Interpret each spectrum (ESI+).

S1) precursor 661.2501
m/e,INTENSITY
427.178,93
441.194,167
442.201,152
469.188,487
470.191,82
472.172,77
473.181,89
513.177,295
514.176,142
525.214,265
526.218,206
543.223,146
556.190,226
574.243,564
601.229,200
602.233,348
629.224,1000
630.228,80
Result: Tentative composition C34H37N4O10+. Estimated probability 0.53. Collision energy 27.5.
Annotated peaks: 427.178 = C25H23N4O3+ | 441.194 = C26H25N4O3+ | 472.172 = C23H26N3O8+ | 514.176 = C32H24N3O4+ | 526.218 = C27H32N3O8+ | 601.229 = C32H33N4O8+ loss of C2H4O2 | 629.224 = C33H33N4O9+ loss of CH4O

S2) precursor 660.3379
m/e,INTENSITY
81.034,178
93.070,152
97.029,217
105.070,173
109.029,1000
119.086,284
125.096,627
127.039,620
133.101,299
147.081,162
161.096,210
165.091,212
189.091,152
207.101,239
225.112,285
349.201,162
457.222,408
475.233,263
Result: Tentative composition C35H50NO11+. Estimated probability 0.76. Collision energy 27.5.
Annotated peaks: 81.034 = C5H5O+ | 93.070 = C7H9+ | 97.029 = C5H5O2+ | 105.070 = C8H9+ | 109.029 = C6H5O2+ | 119.086 = C9H11+ | 125.096 = C8H13O+ | 127.039 = C6H7O3+ | 133.101 = C10H13+ | 147.081 = C10H11O+ | 161.096 = C11H13O+ | 165.091 = C10H13O2+ | 189.091 = C12H13O2+ | 225.112 = C12H17O4+ | 349.201 = C20H29O5+ | 457.222 = C26H33O7+ | 475.233 = C26H35O8+

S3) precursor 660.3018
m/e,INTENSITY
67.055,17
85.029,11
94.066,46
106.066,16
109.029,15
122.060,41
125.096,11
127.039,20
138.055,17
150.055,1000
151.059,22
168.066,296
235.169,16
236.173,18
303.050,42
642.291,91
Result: Formula candidates: C34H46NO12+ (score 0.85, explains 89%). Assuming C34H46NO12+: assigned ions: 642.291 C34H44NO11+, 303.050 C15H11O7+, 168.066 C8H10NO3+, 150.055 C8H8NO2+, 122.060 C7H8NO+, 94.066 C6H8N+. Collision energy 27.5.

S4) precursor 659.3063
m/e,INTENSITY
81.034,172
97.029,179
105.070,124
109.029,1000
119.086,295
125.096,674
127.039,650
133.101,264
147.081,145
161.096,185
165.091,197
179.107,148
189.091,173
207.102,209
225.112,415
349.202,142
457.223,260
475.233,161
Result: Tentative composition C35H47O12+. Estimated probability 0.76. Collision energy 27.5.
Annotated peaks: 81.034 = C5H5O+ | 97.029 = C5H5O2+ | 105.070 = C8H9+ | 109.029 = C6H5O2+ | 119.086 = C9H11+ | 125.096 = C8H13O+ | 127.039 = C6H7O3+ | 133.101 = C10H13+ | 147.081 = C10H11O+ | 161.096 = C11H13O+ | 165.091 = C10H13O2+ | 179.107 = C11H15O2+ | 189.091 = C12H13O2+ | 207.102 = C12H15O3+ | 225.112 = C12H17O4+ | 349.202 = C20H29O5+ | 457.223 = C26H33O7+ | 475.233 = C26H35O8+

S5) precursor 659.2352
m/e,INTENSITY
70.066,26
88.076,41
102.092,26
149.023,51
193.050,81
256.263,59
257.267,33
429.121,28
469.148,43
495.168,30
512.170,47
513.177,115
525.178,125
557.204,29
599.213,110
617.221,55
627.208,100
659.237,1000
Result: Precursor loses C6H10O4 to 513.177. Low-mass fragments fit 102.092 C5H12NO+, 88.076 C4H10NO+. Collision energy 27.5.

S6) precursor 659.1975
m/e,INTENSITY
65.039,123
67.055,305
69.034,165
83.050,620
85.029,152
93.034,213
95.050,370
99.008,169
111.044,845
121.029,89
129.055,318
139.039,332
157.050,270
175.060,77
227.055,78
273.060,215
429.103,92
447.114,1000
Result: Formula candidates: C32H35O15+ (score 0.82, explains 84%). If right, neutral C32H34O15, [M+H]+. Assuming C32H35O15+: fragment formulas: 447.114 C18H23O13+, 429.103 C18H21O12+, 273.060 C11H13O8+, 227.055 C10H11O6+, 175.060 C7H11O5+, 157.050 C7H9O4+, 139.039 C7H7O3+, 129.055 C6H9O3+, 121.029 C7H5O2+, 111.044 C6H7O2+, 99.008 C4H3O3+, 95.050 C6H7O+, 93.034 C6H5O+, 85.029 C4H5O2+, 83.050 C5H7O+, 69.034 C4H5O+, 67.055 C5H7+, 65.039 C5H5+. Collision energy 27.5.

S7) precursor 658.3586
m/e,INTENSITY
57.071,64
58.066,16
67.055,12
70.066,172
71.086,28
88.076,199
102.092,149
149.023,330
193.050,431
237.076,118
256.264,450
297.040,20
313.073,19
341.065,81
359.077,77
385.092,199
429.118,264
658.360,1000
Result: Formula candidates: C36H52NO10+ (score 0.84, explains 79%). Assuming C36H52NO10+: assigned ions: 429.118 C22H21O9+, 385.092 C20H17O8+, 359.077 C18H15O8+, 341.065 C18H13O7+, 297.040 C16H9O6+, 256.264 C16H34NO+, 237.076 C12H13O5+, 193.050 C10H9O4+, 149.023 C8H5O3+, 102.092 C5H12NO+, 88.076 C4H10NO+, 71.086 C5H11+, 70.066 C4H8N+, 57.071 C4H9+. Collision energy 27.5.

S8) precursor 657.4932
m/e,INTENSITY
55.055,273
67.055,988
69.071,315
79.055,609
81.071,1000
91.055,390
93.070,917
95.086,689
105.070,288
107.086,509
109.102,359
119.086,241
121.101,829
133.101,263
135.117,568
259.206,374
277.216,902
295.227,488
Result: Formula candidates: C37H69O9+ (score 0.78, explains 96%). If right, neutral C37H68O9, [M+H]+. Assuming C37H69O9+: fragment formulas: 295.227 C18H31O3+, 277.216 C18H29O2+, 259.206 C18H27O+, 135.117 C10H15+, 133.101 C10H13+, 121.101 C9H13+, 119.086 C9H11+, 109.102 C8H13+, 107.086 C8H11+, 105.070 C8H9+, 95.086 C7H11+, 93.070 C7H9+, 91.055 C7H7+, 81.071 C6H9+, 79.055 C6H7+, 69.071 C5H9+, 67.055 C5H7+, 55.055 C4H7+. Collision energy 27.5.

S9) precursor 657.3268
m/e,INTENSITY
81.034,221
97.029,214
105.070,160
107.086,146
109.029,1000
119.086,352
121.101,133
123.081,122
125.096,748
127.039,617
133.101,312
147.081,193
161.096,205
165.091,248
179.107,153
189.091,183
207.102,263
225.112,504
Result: Tentative composition C36H49O11+. Estimated probability 0.54. Collision energy 27.5.
Annotated peaks: 81.034 = C5H5O+ | 97.029 = C5H5O2+ | 105.070 = C8H9+ | 107.086 = C8H11+ | 109.029 = C6H5O2+ | 119.086 = C9H11+ | 121.101 = C9H13+ | 123.081 = C8H11O+ | 125.096 = C8H13O+ | 127.039 = C6H7O3+ | 133.101 = C10H13+ | 147.081 = C10H11O+ | 161.096 = C11H13O+ | 165.091 = C10H13O2+ | 179.107 = C11H15O2+ | 189.091 = C12H13O2+ | 207.102 = C12H15O3+ | 225.112 = C12H17O4+

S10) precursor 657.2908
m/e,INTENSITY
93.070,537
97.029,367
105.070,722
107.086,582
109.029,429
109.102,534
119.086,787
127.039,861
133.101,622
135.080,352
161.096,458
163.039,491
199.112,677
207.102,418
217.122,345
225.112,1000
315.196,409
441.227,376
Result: Tentative composition C35H45O12+. Estimated probability 0.64. Collision energy 27.5.
Annotated peaks: 93.070 = C7H9+ | 97.029 = C5H5O2+ | 105.070 = C8H9+ | 107.086 = C8H11+ | 109.029 = C6H5O2+ | 109.102 = C8H13+ | 119.086 = C9H11+ | 127.039 = C6H7O3+ | 133.101 = C10H13+ | 135.080 = C9H11O+ | 161.096 = C11H13O+ | 163.039 = C9H7O3+ | 199.112 = C14H15O+ | 207.102 = C12H15O3+ | 217.122 = C14H17O2+ | 225.112 = C12H17O4+ | 315.196 = C20H27O3+ | 441.227 = C26H33O6+

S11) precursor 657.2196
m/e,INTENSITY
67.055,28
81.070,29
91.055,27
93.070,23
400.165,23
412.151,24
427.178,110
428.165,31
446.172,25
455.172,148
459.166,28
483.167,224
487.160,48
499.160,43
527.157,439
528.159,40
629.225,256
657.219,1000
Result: Precursor loses CO to 629.225. Low-mass fragments fit 93.070 C7H9+, 91.055 C7H7+, 81.070 C6H9+, 67.055 C5H7+. Collision energy 27.5.

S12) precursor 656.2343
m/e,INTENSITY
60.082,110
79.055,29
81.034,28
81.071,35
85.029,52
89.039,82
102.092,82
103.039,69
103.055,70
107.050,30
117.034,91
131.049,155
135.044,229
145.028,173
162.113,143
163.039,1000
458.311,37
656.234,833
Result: Tentative composition C33H38NO13+. Estimated probability 0.57. Collision energy 27.5.
Annotated peaks: 60.082 = C3H10N+ | 85.029 = C4H5O2+ | 89.039 = C7H5+ | 102.092 = C5H12NO+ | 103.039 = C4H7O3+ | 103.055 = C8H7+ | 117.034 = C8H5O+ | 131.049 = C9H7O+ | 135.044 = C8H7O2+ | 145.028 = C9H5O2+ | 162.113 = C7H16NO3+ | 163.039 = C9H7O3+ | 656.234 = precursor

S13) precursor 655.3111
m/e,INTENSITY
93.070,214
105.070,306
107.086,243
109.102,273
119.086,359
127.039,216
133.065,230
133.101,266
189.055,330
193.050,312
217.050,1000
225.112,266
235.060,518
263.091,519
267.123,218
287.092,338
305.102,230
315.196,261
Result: Formula candidates: C36H47O11+ (score 0.68, explains 100%). If right, neutral C36H46O11, [M+H]+. Assuming C36H47O11+: fragment formulas: 315.196 C20H27O3+, 305.102 C16H17O6+, 287.092 C16H15O5+, 267.123 C14H19O5+, 263.091 C14H15O5+, 235.060 C12H11O5+, 225.112 C12H17O4+, 217.050 C12H9O4+, 193.050 C10H9O4+, 189.055 C11H9O3+, 133.101 C10H13+, 133.065 C9H9O+, 127.039 C6H7O3+, 119.086 C9H11+, 109.102 C8H13+, 107.086 C8H11+, 105.070 C8H9+, 93.070 C7H9+. Collision energy 27.5.

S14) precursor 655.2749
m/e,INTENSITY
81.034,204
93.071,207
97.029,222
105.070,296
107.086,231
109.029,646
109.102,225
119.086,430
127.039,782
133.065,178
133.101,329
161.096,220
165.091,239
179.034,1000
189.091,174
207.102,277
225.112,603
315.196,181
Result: Formula candidates: C35H43O12+ (score 0.70, explains 100%). If right, neutral C35H42O12, [M+H]+. Assuming C35H43O12+: main product ions: 315.196 C20H27O3+, 225.112 C12H17O4+, 207.102 C12H15O3+, 189.091 C12H13O2+, 179.034 C9H7O4+, 165.091 C10H13O2+, 161.096 C11H13O+, 133.101 C10H13+, 133.065 C9H9O+, 127.039 C6H7O3+, 119.086 C9H11+, 109.102 C8H13+, 109.029 C6H5O2+, 107.086 C8H11+, 105.070 C8H9+, 97.029 C5H5O2+, 93.071 C7H9+, 81.034 C5H5O+. Collision energy 27.5.

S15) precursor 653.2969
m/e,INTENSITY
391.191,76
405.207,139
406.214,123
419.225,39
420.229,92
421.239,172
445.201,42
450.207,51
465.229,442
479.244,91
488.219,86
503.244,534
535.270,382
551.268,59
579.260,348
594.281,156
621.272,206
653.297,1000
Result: C37H41N4O7+; most likely C37H40N4O7 as [M+H]+. No structure assigned. Estimated probability 0.73. Collision energy 27.5.
Annotated peaks: 406.214 = C24H28N3O3+ | 419.225 = C28H27N4+ | 420.229 = C25H30N3O3+ | 445.201 = C28H29O5+ | 450.207 = C30H28NO3+ | 488.219 = C28H30N3O5+ | 579.260 = C34H35N4O5+ loss of C3H6O2 | 621.272 = C36H37N4O6+ loss of CH4O | 653.297 = precursor
Structure candidates for C37H40N4O7 [M+H]+, most likely first: C=Cc1c2[nH]c(c1C)C=C1N=C(C(=C(O)C(=O)OC)C3=NC(=CC4=NC(=C2)C(C)=C4CC)C(C)=C3C(=O)OC)C(CCC(=O)OC)C1C: 0.07 | C=Cc1c(C)c2cc3nc(c4c5nc(cc6[nH]c(cc1[nH]2)c(C)c6CC)C(C)=C5C(=O)OC4(OC)C(=O)OC)C(CCC(=O)OC)C3C: 0.04 | not listed: 0.89

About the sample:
Source given for the study: Solidago canadensis
Acquired on: Q Exactive
Study: Reference metabolome of Solidago canadensis, several tissues, redundant spectra removed
